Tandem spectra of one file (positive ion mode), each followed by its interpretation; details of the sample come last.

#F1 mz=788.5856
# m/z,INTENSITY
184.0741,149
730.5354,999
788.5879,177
Ion formula probably C42H83N3O8P+. Eluted at 5.7 min.
Candidates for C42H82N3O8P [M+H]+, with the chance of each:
  CCCCCCCCCCCCCCCC(=O)OCC(COP(=O)([O-])OCC[N+](C)(C)C)OC(=O)CCCCCCCCCCCCC1(CCCC)N=N1 0.14
  CCCCCCCCCCCCCCCCCC(=O)OCC(COP(=O)([O-])OCC[N+](C)(C)C)OC(=O)CCCCCCCCCCC1(CCCC)N=N1 0.05
  CCCCCCCCCCCCCCCCCC(=O)OCC(COP(=O)([O-])OCC[N+](C)(C)C)OC(=O)CCCCC1(CCCCCCCCCC)N=N1 0.03
  something else 0.78
Assigned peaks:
  184.0741: C5H15NO4P+
  730.5354: C40H77NO8P+ (C2H6N2 lost)
  788.5879: C42H83N3O8P+ (precursor)

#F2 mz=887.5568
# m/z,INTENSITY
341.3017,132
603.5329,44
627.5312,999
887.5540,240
Tentatively the lipid PI 38:4 (C47H83O13P, [M+H]+). Eluted at 5.9 min.
Assigned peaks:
  603.5329: C39H71O4+

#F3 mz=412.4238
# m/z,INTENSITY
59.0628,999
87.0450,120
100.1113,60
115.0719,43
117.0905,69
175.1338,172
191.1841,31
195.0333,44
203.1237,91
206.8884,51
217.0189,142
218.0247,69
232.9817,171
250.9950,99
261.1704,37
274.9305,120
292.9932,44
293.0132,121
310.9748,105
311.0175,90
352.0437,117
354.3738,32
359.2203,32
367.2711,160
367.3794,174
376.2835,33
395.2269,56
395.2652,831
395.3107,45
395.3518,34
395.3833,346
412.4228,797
Low-mass fragments fit 100.1113 C6H14N+, 87.0450 C4H7O2+. Eluted at 5.2 min.

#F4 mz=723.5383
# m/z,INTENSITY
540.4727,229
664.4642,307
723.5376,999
Composition C39H77N2NaO6P+; not identified further. Eluted at 5.4 min.

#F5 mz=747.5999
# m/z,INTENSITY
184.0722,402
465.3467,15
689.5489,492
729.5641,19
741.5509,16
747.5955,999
Ranked ion formulas (unconfirmed): C41H84N2O7P+ 0.09. Eluted at 5.7 min.

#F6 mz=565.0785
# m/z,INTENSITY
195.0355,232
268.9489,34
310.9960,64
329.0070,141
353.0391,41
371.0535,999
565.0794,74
Ranked ion formulas (unconfirmed): C27H22N2O8PS+ 0.10. Eluted at 5.6 min.

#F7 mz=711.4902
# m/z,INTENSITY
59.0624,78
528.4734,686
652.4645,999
Ion formula probably C42H67N2O7+. Another ion of the same compound would help confirm this. Eluted at 5.5 min.

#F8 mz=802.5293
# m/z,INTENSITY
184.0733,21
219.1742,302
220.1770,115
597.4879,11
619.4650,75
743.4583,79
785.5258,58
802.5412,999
Ion C44H78NNaO8P+, likely [M+Na]+ of C44H78NO8P; structure open. Eluted at 5.7 min.
Assigned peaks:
  219.1742: C15H23O+
  802.5412: C44H78NNaO8P+ (precursor)

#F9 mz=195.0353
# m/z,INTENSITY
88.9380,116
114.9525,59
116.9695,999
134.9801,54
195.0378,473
Reads as inorganic or metal-containing ion. Eluted at 5.6 min.

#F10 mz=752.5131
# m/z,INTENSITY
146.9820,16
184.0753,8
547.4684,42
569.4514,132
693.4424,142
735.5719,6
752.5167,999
Composition C40H76NNaO8P+; not identified further. Class: Glycerophospholipids. Eluted at 5.7 min.
Assigned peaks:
  146.9820: C2H5NaO4P+
  184.0753: C12H10NO+
  547.4684: C33H64NaO4+
  752.5167: C40H76NNaO8P+ (precursor)

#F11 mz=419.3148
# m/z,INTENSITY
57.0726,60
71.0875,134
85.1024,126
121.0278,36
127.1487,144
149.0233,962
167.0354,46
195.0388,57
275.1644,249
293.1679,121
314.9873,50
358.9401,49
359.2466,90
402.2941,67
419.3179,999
Low-mass fragments fit 127.1487 C9H19+. Ranked ion formulas (unconfirmed): C26H43O4+ 0.38. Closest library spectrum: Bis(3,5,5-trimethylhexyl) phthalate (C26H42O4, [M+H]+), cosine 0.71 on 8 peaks; too weak to name it. Eluted at 5.2 min.

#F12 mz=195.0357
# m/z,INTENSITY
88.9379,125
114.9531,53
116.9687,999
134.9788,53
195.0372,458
Reads as inorganic or metal-containing ion. Eluted at 5.2 min.

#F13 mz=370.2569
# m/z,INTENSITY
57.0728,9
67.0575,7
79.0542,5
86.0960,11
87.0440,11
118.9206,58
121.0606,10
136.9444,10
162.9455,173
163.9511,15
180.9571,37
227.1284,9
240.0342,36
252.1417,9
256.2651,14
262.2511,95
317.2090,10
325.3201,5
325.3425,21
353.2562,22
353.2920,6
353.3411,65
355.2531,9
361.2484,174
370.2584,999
Low-mass fragments fit 87.0440 C4H7O2+, 86.0960 C5H12N+. Eluted at 5.4 min.

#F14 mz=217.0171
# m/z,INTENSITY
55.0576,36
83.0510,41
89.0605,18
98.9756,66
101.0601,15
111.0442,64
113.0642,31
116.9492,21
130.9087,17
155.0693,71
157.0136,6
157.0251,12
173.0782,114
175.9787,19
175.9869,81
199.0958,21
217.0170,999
Reads as inorganic or metal-containing ion. A better scan would help confirm this. Eluted at 5.2 min.

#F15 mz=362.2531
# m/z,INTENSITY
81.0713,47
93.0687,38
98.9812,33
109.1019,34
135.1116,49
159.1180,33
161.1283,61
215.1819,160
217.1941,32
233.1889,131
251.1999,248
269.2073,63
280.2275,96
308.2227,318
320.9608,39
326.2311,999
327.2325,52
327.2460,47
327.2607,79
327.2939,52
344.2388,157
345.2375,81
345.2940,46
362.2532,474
Ion C18H36NO6+, likely [M+H]+ of C18H35NO6; structure open. A better scan would help confirm this. Eluted at 5.2 min.
Candidates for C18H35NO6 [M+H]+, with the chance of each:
  O=C(O)CNC(=O)CCCCCCCC(O)C(O)CCCCCCO (in silico) 0.14
  something else 0.86
Assigned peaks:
  251.1999: C16H27O2+
  280.2275: C17H30NO2+ (CH6O4 lost)
  308.2227: C18H30NO3+ (3 H2O lost)
  326.2311: C18H32NO4+ (2 H2O lost)
  362.2532: C18H36NO6+ (precursor)

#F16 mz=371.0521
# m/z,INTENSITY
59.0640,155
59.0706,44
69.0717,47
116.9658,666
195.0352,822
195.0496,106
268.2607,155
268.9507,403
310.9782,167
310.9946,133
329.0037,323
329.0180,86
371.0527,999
Reads as metal adduct ion. A better scan would help confirm this. Eluted at 5.2 min.

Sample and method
Sample origin: Homo sapiens
Treatment: aromatase inhibitor therapy
Clinical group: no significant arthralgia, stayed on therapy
Material: serum
Time: 3 months
Method: positive mode
Data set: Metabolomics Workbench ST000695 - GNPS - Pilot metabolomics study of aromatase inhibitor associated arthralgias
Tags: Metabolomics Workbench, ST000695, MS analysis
